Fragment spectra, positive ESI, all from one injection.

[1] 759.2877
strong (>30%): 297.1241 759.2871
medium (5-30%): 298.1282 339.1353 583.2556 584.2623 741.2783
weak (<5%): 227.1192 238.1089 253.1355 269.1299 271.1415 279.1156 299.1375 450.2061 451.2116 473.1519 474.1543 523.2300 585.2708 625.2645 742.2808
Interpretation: Likely formula C39H42N4O12 ([M+H]+, ion C39H43N4O12+). Class: Tetrapyrroles and derivatives. Observed at 4.5 min.
Peaks: 297.1241: C17H17N2O3+ | 450.2061: C30H28NO3+ | 473.1519: C18H25N4O11+ | 474.1543: C27H24NO7+ | 523.2300: C28H33N3O7+• | 583.2556: C33H35N4O6+ | 741.2783: C39H41N4O11+ (loss of H2O) | 759.2871: precursor

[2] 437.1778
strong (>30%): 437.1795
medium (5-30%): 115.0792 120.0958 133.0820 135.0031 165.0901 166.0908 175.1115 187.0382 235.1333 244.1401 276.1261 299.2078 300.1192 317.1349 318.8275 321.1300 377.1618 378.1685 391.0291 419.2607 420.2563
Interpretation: Best ion formula, uncertain: C20H30NaO9+. This scan alone may not settle the call. Observed at 4.4 min.

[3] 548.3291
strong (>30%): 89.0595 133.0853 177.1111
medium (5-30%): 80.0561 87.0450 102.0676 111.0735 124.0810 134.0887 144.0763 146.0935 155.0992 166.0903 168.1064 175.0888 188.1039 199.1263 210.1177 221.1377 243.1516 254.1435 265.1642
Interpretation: Best ion formula, uncertain: C23H50NO13+. The call may need more than this one scan. Observed at 4.1 min.
Ranked candidates for C23H46O13 [M+NH4]+: O=COCCOCCOCCOCCOCCOCCOCCOCCOCCOCCOCCO (in silico), p=0.11 | something else, p=0.89
Peaks: 87.0450: C4H7O2+ | 89.0595: C4H9O2+ | 221.1377: C10H21O5+ | 265.1642: C12H25O6+

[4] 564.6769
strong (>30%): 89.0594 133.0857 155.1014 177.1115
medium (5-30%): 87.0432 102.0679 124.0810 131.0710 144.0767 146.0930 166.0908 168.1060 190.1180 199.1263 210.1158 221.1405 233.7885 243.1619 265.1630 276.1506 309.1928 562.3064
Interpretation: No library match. No formula scored well. By mass alone: 144.0767 C5H10N3O2+, 89.0594 C4H9O2+. Often a marker: 89.0594 (polyethylene glycol unit); isomers are possible. Observed at 4.1 min.

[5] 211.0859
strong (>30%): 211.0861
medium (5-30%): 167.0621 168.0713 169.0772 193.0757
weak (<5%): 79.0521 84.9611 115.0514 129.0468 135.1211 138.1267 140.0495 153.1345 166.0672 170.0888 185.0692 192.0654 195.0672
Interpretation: Best ion formula, uncertain: C13H11N2O+. The call may need more than this one scan. Observed at 4.5 min.

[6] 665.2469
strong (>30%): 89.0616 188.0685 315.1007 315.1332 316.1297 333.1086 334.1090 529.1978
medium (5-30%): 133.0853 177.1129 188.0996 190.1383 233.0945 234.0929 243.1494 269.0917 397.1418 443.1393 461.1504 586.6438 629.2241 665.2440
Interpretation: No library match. No formula scored well. Precursor loses 2 H2O to 629.2241. Observed at 4.4 min.

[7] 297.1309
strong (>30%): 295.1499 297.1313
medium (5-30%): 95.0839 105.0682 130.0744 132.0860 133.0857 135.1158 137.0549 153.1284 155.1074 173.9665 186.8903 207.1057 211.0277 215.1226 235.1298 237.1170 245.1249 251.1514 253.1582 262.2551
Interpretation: Ion formula C13H22NaO6+; adduct and structure open. This scan alone may not settle the call. Observed at 4.5 min.

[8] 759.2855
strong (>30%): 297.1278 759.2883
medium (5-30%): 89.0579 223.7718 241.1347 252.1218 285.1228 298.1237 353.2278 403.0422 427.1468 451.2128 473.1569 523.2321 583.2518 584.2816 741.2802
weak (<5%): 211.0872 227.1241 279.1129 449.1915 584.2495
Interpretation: Best ion formula, uncertain: C39H43N4O12+. This scan alone may not settle the call. Observed at 4.3 min.
Peaks: 211.0872: C13H11N2O+ | 227.1241: C7H19N2O6+ | 252.1218: C11H16N4O3+• | 279.1129: C17H15N2O2+ | 285.1228: C16H17N2O3+ | 297.1278: C22H17O+ | 298.1237: C9H20N3O8+ | 449.1915: C22H29N2O8+ | 451.2128: C28H27N4O2+ | 473.1569: C26H23N3O6+• | 584.2495: C31H38NO10+ | 759.2883: precursor

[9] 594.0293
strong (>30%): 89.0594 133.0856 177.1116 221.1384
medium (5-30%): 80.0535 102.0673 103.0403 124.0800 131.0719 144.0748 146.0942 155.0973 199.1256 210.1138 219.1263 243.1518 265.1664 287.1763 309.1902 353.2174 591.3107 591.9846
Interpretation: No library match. No formula scored well. By mass alone: 89.0594 C4H9O2+. Often a marker: 89.0594 (polyethylene glycol unit); isomers are possible. Observed at 4.1 min.

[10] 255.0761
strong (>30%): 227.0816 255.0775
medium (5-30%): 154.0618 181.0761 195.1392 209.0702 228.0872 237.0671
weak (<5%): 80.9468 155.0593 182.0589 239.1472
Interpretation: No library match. Formula candidates: C14H11N2O3+ 0.79. Top candidate: [M+H]+ of C14H10N2O3. Assuming C14H11N2O3+: main product ions: 227.0816 C13H11N2O2+, 209.0702 C13H9N2O+, 181.0761 C12H9N2+, 155.0593 C10H7N2+. Precursor loses CO to 227.0816, CH2O2 to 209.0702, C2H2O3 to 181.0761. Observed at 4.3 min.

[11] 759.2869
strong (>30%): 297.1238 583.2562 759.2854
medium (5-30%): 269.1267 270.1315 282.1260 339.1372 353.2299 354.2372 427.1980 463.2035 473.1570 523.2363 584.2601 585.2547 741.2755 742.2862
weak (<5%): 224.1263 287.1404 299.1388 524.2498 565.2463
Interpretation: Likely formula C39H42N4O12 ([M+H]+, ion C39H43N4O12+). Class: Tetrapyrroles and derivatives. This scan alone may not settle the call. Observed at 4.4 min.
Peaks: 297.1238: C17H17N2O3+ | 299.1388: C17H19N2O3+ | 339.1372: C24H19O2+ | 353.2299: C18H31N3O4+• | 427.1980: C22H27N4O5+ | 463.2035: C18H31N4O10+ | 473.1570: C26H23N3O6+• | 565.2463: C35H35NO6+• | 585.2547: C29H37N4O9+ | 741.2755: C39H41N4O11+ (loss of H2O) | 742.2862: C39H42N4O11+• | 759.2854: precursor

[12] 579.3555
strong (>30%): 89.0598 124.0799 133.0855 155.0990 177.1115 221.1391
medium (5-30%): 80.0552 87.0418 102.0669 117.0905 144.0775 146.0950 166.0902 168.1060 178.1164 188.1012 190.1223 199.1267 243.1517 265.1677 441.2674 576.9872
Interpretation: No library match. No formula scored well. By mass alone: 117.0905 C6H13O2+, 89.0598 C4H9O2+. Often a marker: 89.0598 (polyethylene glycol unit); isomers are possible. Observed at 4.1 min.

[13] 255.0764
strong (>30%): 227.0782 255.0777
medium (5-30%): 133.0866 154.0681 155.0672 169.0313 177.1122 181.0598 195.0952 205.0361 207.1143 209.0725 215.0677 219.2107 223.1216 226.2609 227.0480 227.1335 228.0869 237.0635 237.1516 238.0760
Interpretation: Ion formula C14H11N2O3+; adduct and structure open. This scan alone may not settle the call. Observed at 4.3 min.

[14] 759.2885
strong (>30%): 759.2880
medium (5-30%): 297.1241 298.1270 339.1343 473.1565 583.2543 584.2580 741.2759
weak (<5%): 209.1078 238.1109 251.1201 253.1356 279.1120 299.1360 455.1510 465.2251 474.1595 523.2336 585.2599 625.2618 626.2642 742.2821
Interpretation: Likely formula C39H42N4O12 ([M+H]+, ion C39H43N4O12+). Class: Tetrapyrroles and derivatives. Observed at 4.5 min.
Peaks: 209.1078: C14H13N2+ | 279.1120: C17H15N2O2+ | 297.1241: C17H17N2O3+ | 299.1360: C14H21NO6+• | 339.1343: C19H19N2O4+ | 473.1565: C23H25N2O9+ | 583.2543: C33H35N4O6+ | 741.2759: C39H41N4O11+ (loss of H2O) | 759.2880: precursor

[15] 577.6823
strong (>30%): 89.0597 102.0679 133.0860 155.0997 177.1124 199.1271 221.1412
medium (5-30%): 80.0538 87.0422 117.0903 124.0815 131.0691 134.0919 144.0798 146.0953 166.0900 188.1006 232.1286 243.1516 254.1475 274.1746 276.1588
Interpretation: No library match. No formula scored well. By mass alone: 89.0597 C4H9O2+. Often a marker: 89.0597 (polyethylene glycol unit); isomers are possible. Observed at 4.1 min.

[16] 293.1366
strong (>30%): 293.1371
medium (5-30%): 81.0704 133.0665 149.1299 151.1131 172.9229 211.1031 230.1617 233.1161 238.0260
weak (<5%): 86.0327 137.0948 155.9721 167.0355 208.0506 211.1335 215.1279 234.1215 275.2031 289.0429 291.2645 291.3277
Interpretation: Best ion formula, uncertain: C14H22NaO5+. This scan alone may not settle the call. Observed at 4.4 min.

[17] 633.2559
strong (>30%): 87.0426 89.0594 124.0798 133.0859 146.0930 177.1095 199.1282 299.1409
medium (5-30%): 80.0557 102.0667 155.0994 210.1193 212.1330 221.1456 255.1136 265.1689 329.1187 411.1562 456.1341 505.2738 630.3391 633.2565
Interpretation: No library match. No formula scored well. By mass alone: 89.0594 C4H9O2+. Often a marker: 89.0594 (polyethylene glycol unit); isomers are possible. Observed at 4.5 min.

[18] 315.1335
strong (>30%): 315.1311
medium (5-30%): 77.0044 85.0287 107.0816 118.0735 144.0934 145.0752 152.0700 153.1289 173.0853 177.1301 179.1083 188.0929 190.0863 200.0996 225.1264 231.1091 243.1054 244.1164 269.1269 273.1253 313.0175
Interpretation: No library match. No formula scored well. Precursor loses CH2O2 to 269.1269. By mass alone: 107.0816 C3H11N2O2+, 85.0287 C4H5O2+. Observed at 4.5 min.

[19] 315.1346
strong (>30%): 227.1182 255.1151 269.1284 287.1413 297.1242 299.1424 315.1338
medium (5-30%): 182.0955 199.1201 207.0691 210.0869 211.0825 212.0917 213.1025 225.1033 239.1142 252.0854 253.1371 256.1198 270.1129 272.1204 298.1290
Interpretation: Likely formula C17H18N2O4 ([M+H]+, ion C17H19N2O4+). Observed at 4.2 min.

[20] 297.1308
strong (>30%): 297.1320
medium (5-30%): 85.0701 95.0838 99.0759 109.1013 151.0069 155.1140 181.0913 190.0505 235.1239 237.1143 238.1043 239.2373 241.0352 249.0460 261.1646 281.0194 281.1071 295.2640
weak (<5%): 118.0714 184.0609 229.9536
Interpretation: Ion formula C13H22NaO6+; adduct and structure open. This scan alone may not settle the call. Observed at 4.5 min.

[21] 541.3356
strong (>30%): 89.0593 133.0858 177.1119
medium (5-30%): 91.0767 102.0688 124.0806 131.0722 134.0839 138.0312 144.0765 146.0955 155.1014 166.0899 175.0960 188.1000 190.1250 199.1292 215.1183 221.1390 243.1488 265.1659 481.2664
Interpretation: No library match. No formula scored well. By mass alone: 144.0765 C5H10N3O2+, 89.0593 C4H9O2+. Often a marker: 89.0593 (polyethylene glycol unit); isomers are possible. Observed at 4.0 min.

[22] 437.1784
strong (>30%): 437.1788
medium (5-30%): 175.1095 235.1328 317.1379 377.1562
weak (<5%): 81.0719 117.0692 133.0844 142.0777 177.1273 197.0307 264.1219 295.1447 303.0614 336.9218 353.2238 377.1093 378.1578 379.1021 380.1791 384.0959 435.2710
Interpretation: Best ion formula, uncertain: C20H30NaO9+. Observed at 4.4 min.
Peaks: 117.0692: C9H9+ | 142.0777: C11H10+• | 175.1095: C10H16NaO+ | 177.1273: C12H17O+ | 235.1328: C14H19O3+ | 317.1379: C18H21O5+ | 377.1562: C18H26NaO7+ (loss of C2H4O2) | 437.1788: precursor

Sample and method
Source: Homo sapiens
Mass spectrometer: maXis
Study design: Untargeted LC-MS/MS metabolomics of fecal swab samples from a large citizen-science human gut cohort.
Material: feces
Extract: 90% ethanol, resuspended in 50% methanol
Clinical group: unhealthy (not otherwise specified)
Project: AmericanGut3K dataset
MassIVE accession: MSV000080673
